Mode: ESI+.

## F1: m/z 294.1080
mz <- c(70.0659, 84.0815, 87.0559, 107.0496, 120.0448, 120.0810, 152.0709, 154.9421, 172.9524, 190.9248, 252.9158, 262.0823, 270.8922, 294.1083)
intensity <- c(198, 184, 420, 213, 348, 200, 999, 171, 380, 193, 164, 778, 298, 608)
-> Ion formula probably C13H16N3O5+. (p = 0.56). Observed at 39 s.
Peak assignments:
- m/z 70.0659 C4H8N+
- m/z 84.0815 C5H10N+
- m/z 87.0559 C3H7N2O+
- m/z 107.0496 C7H7O+
- m/z 120.0448 C7H6NO+
- m/z 120.0810 C8H10N+
- m/z 152.0709 C8H10NO2+
- m/z 262.0823 C12H12N3O4+
- m/z 294.1083 C13H16N3O5+ precursor

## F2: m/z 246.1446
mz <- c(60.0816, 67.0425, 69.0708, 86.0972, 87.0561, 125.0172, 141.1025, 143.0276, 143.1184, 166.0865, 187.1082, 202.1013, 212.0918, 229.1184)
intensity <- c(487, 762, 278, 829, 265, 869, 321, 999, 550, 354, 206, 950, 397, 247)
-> Ion formula probably C10H20N3O4+. Class: Carboxylic acids and derivatives. (p = 0.52). Observed at 42 s.
Peak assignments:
- m/z 60.0816 C3H10N+
- m/z 69.0708 C5H9+
- m/z 86.0972 C5H12N+
- m/z 87.0561 C3H7N2O+
- m/z 141.1025 C7H13N2O+
- m/z 143.1184 C7H15N2O+
- m/z 166.0865 C9H12NO2+
- m/z 187.1082 C8H15N2O3+
- m/z 229.1184 C10H17N2O4+
Candidates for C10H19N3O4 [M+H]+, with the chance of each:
- Asn-Leu, CC(C)CC(NC(=O)C(N)CC(N)=O)C(=O)O, p=0.15
- Asparaginyl-Isoleucine, CCC(C)C(NC(=O)C(N)CC(N)=O)C(=O)O, p=0.04
- leucylasparagine, CC(C)CC(N)C(=O)NC(CC(N)=O)C(=O)O, p=0.03
- other, p=0.78

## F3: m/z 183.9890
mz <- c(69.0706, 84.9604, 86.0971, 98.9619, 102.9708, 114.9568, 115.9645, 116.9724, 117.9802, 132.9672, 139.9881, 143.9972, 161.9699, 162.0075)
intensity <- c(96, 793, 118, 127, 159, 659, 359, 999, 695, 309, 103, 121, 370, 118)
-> Likely inorganic or metal-containing ion. (p = 0.65). Observed at 46 s.

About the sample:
Organism: Mus musculus
Instrument: Q Exactive Plus
Health: influenza
Method: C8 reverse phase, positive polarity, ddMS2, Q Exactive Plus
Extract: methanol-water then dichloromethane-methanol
Treatment: influenza A virus infection
Latitude and longitude as deposited: 35.19 N, 97.44 W
Material: lung tissue
Title: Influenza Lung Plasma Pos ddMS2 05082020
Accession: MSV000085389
